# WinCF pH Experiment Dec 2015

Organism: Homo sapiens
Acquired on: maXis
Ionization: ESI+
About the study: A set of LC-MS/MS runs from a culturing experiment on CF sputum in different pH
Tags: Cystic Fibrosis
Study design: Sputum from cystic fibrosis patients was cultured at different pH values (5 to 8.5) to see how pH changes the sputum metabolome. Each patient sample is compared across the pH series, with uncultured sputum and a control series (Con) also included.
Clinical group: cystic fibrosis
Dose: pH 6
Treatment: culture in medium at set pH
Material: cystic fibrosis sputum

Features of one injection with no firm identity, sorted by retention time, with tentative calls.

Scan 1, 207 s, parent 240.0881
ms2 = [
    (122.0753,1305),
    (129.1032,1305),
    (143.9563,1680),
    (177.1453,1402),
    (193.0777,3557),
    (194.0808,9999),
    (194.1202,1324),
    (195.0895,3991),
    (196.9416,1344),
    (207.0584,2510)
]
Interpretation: Unassigned.

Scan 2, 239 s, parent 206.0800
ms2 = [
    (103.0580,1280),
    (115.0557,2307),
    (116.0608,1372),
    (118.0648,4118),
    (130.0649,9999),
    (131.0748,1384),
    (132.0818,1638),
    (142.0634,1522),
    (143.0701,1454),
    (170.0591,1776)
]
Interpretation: Tentatively Indolelactic acid, O=C(O)C(O)Cc1c[nH]c2ccccc12 (C11H11NO3, [M+H]+). Likely class: Indoles and derivatives. A better scan would help confirm this. Confidence 0.60.
Ranked candidates for C11H11NO3 [M+H]+: Indolelactic acid, O=C(O)C(O)Cc1c[nH]c2ccccc12 (0.60) | 2-hydroxy-3-(1H-indol-6-yl)propanoic acid, O=C(O)C(O)Cc1ccc2cc[nH]c2c1 (0.09) | 2-hydroxy-3-(1H-indol-5-yl)propanoic acid, O=C(O)C(O)Cc1ccc2[nH]ccc2c1 (0.04) | not listed (0.27)
Peaks: 116.0608 C9H8+• | 118.0648 C8H8N+ (loss of C3H4O3) | 130.0649 C9H8N+ (loss of C2H4O3) | 170.0591 C11H8NO+ (loss of 2 H2O)

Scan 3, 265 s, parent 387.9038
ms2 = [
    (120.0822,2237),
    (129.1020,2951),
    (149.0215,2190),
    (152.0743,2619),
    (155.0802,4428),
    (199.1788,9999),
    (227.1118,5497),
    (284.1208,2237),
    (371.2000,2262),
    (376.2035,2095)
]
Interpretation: Not annotated.

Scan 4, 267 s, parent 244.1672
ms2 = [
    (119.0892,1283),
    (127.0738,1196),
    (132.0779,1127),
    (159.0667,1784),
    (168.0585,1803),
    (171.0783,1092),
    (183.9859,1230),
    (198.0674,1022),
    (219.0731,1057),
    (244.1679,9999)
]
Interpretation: Ion formula probably C16H22NO+. A better scan would help confirm this. Much of the strong signal is not assigned to this ion.

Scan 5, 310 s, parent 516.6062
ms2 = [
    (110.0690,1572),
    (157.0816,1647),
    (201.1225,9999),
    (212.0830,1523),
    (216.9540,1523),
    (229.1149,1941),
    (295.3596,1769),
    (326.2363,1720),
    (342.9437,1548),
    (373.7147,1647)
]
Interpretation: No annotation.

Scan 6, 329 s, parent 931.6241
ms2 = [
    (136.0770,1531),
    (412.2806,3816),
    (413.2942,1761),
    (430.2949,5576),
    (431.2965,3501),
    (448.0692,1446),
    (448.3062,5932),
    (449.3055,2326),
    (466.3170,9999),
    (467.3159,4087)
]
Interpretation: Ion formula probably C52H87N2O12+. Confidence 0.86.
Peaks: 413.2942 C29H37N2+ | 430.2949 C26H40NO4+ | 431.2965 C23H43O7+ | 448.3062 C26H42NO5+ | 467.3159 C30H43O4+

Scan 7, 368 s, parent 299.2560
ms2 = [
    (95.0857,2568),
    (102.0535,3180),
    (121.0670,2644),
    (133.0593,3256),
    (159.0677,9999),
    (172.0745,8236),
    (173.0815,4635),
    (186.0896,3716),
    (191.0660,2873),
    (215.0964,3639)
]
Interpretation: Ion formula probably C18H35O3+. Much of the strong signal is not assigned to this ion.

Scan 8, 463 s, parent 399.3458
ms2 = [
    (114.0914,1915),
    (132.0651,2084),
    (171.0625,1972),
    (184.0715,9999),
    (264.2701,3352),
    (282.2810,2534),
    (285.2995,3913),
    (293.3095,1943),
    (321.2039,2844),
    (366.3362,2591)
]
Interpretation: Small ions: 132.0651 C5H10NO3+, 114.0914 C6H12NO+.

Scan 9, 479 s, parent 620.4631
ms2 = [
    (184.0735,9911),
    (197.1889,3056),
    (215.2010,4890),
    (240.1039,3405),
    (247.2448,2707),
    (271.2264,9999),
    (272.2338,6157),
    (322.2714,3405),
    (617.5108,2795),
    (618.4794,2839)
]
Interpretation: Tentatively the lipid PC O-25:1 (C33H66NO7P, [M+H]+).

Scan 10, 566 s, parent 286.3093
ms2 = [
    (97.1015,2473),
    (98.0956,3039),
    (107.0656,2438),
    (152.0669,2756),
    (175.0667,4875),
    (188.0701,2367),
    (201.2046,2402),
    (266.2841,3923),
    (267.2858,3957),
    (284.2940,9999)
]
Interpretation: Ion formula probably C18H40NO+. Much of the strong signal is not assigned to this ion.

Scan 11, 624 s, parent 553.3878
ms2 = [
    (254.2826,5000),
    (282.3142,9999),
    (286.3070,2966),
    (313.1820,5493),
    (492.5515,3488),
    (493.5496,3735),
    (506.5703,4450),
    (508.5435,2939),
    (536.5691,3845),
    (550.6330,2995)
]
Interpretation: Unassigned.

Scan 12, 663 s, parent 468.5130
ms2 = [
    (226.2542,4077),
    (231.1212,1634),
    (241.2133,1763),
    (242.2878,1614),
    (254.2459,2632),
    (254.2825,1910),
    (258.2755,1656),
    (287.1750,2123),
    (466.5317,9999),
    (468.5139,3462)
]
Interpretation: Unknown.

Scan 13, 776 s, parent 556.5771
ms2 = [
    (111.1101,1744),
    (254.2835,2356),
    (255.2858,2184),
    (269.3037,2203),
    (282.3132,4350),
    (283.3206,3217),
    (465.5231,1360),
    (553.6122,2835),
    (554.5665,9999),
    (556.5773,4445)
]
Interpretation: Ranked ion formulas (unconfirmed): C39H74N+, score 0.28.
